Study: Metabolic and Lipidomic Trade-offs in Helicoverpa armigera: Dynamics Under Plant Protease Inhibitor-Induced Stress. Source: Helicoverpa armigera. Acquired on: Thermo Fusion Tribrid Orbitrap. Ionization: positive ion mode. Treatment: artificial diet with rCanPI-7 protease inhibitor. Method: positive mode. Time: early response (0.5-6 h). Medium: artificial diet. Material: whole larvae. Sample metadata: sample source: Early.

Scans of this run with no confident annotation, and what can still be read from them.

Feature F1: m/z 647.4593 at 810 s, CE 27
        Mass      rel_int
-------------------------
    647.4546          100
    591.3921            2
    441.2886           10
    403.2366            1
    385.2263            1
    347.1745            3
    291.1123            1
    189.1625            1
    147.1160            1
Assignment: Losses from the precursor: C4H8 to 591.3921. Low-mass fragments fit 147.1160 C11H15+. Tentative formulas, best first: C42H64O3P+ 0.34. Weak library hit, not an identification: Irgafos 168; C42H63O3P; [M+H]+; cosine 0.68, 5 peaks.

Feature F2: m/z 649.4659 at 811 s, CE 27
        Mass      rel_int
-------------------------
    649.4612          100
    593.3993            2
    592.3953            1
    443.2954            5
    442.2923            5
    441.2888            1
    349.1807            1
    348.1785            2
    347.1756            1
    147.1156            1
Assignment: Losses from the precursor: C4H8 to 593.3993. Composition C42H64O3P+; not identified further. The selected precursor is its M+2 isotope peak.

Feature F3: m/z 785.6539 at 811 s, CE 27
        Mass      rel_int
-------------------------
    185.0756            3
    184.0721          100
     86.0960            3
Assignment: Likely the lipid SM 40:2;O2 (C45H89N2O6P, [M+H]+).

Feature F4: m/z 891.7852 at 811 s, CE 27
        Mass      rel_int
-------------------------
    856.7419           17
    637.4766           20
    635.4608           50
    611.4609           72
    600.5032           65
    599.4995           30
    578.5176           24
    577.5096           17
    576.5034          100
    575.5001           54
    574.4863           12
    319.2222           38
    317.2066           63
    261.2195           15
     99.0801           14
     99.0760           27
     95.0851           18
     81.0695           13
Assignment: Tentative composition C55H104NO7+. The spectrum may be mixed.

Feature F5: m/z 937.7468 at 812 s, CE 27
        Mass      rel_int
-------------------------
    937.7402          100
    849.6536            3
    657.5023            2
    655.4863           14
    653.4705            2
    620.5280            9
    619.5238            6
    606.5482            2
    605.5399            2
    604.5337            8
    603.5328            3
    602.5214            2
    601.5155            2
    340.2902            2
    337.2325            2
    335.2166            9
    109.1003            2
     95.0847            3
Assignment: Tentative composition C57H102NaO8+.

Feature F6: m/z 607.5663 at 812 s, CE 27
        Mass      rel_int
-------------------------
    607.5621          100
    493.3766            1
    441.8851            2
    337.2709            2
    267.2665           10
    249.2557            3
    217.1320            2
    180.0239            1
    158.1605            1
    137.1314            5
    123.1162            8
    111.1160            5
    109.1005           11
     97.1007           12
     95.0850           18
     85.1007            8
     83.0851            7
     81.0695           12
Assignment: Tentative composition C39H75O4+.

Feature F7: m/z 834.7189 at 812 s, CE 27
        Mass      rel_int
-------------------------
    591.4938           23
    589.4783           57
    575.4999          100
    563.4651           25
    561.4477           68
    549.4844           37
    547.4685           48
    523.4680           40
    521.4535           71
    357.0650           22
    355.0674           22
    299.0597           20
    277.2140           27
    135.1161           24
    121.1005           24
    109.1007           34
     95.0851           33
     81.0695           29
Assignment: Peaks explained: 589.4783 C37H65O5+, 575.4999 C37H67O4+, 561.4477 C35H61O5+, 521.4535 C33H61O4+. Tentative composition C51H96NO7+.

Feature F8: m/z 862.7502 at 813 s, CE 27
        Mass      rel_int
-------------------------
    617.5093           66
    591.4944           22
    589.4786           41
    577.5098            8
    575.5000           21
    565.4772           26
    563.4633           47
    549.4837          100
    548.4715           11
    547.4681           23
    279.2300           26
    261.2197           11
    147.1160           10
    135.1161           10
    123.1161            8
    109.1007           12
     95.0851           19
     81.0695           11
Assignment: Tentative composition C53H100NO7+.

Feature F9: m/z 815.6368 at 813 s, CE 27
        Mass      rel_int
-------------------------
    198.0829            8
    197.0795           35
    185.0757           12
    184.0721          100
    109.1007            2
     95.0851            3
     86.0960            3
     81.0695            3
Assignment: [M+H]+ of PC 38:2, C46H88NO8P. The selected precursor is its M+1 isotope peak.

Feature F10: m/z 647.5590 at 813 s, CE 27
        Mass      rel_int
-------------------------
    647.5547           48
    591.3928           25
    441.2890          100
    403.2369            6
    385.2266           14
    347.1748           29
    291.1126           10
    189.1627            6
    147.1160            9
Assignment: Composition C39H76NaO5+; not identified further. Another ion of the same compound would help confirm this. The spectrum may be mixed.

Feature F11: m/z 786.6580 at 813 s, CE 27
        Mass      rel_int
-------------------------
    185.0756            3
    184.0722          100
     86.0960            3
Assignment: Likely the lipid SM 40:2;O2 (C45H89N2O6P, [M+H]+). The selected precursor is its M+1 isotope peak. The spectrum may be mixed.

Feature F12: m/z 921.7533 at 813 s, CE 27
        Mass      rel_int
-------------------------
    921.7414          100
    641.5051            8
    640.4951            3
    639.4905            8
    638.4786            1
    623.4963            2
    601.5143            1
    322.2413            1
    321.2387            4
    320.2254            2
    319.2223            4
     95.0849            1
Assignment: Tentative composition C57H102NaO7+.

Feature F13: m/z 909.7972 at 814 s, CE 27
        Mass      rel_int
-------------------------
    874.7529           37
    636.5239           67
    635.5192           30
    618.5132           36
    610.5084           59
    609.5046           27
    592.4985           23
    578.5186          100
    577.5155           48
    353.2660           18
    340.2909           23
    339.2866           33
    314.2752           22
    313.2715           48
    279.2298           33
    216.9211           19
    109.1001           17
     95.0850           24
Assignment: Losses from the precursor: H2O + NH3 to 874.7529. Composition C55H106NO8+; not identified further. Class: Glycerolipids. The selected precursor is its M+1 isotope peak.

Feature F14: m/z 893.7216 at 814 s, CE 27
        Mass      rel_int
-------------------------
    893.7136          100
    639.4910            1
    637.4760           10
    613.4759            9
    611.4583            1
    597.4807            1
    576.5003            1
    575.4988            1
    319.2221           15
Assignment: Fragment formulas: 637.4760 C39H66NaO5+, 319.2221 C18H32NaO3+. Tentative composition C55H98NaO7+.

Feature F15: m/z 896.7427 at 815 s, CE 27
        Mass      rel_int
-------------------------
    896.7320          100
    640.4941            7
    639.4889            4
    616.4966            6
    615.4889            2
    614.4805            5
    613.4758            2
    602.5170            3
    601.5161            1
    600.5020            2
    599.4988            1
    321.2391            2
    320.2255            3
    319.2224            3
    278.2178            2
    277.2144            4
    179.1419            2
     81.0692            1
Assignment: Tentative composition C55H100NaO7+. Class: Glycerolipids. The selected precursor is its M+1 isotope peak.

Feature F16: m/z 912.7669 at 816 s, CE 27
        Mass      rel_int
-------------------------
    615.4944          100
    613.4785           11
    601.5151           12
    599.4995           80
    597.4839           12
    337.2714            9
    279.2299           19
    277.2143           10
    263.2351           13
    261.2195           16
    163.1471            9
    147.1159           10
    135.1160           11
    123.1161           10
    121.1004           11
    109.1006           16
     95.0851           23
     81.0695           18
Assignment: Tentative composition C57H102NO7+.

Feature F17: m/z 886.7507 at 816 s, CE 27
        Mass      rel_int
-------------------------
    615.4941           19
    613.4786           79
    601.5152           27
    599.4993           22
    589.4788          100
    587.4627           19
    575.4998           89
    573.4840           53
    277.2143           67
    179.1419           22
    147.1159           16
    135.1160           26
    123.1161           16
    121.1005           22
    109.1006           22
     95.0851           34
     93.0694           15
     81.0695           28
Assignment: Fragments: 613.4786 C39H65O5+, 589.4788 C37H65O5+, 575.4998 C37H67O4+, 573.4840 C37H65O4+, 277.2143 C18H29O2+, 95.0851 C7H11+. Tentative composition C55H100NO7+.

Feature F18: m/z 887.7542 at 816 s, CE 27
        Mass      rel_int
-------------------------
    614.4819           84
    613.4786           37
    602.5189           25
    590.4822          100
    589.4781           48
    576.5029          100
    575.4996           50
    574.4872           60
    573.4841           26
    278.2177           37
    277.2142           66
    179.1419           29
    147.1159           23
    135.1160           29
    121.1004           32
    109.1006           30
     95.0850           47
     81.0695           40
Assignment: Tentative composition C55H100NO7+.

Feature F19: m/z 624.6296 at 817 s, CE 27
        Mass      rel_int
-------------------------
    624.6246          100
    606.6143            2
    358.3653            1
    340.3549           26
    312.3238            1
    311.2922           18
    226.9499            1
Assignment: Ion C40H82NO3+, likely [M+H]+ of C40H81NO3; structure open.
Possible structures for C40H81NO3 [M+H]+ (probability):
2-[2-hydroxyethyl(octadecyl)amino]ethyl octadecanoate, CCCCCCCCCCCCCCCCCCN(CCO)CCOC(=O)CCCCCCCCCCCCCCCCC (30%)
other (70%)

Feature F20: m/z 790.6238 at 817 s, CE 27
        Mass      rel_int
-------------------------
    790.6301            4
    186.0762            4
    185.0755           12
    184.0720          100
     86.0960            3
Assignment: Likely the lipid PC 36:1 (C44H86NO8P, [M+H]+). The selected precursor is its M+2 isotope peak.

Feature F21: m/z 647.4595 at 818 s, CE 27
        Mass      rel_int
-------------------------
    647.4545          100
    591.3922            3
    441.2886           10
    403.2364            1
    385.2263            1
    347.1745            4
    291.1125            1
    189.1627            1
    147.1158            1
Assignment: Losses from the precursor: C4H8 to 591.3922. Low-mass fragments fit 147.1158 C11H15+. Tentative formulas, best first: C42H64O3P+ 0.34. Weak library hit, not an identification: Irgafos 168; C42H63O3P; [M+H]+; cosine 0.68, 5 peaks.

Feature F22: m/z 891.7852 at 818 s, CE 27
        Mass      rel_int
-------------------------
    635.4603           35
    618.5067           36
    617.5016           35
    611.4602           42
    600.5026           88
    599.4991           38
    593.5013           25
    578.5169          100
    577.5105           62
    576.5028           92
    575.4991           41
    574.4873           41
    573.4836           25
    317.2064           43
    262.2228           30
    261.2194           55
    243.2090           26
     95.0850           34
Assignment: Composition C55H104NO7+; not identified further. Class: Glycerolipids. The selected precursor is its M+1 isotope peak.

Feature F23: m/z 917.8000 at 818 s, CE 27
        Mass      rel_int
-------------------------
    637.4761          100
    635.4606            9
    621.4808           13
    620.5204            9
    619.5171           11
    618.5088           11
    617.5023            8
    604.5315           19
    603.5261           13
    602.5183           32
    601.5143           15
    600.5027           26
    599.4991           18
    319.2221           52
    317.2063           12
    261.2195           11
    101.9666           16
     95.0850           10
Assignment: Composition C57H106NO7+; not identified further. The selected precursor is its M+1 isotope peak. The spectrum may be mixed.

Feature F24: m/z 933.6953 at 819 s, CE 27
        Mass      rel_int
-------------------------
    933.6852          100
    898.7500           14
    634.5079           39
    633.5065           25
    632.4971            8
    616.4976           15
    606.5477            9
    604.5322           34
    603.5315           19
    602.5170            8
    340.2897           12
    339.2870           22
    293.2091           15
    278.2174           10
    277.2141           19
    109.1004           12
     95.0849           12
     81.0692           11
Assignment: Tentative composition C57H98KO7+.

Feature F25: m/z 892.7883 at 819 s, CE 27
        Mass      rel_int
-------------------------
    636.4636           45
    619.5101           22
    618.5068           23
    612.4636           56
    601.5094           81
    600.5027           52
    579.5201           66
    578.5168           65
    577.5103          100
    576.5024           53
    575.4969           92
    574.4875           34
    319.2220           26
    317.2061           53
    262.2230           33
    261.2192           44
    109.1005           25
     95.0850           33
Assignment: Composition C55H104NO7+; not identified further. Class: Glycerolipids. The selected precursor is its M+2 isotope peak. The spectrum may be mixed.
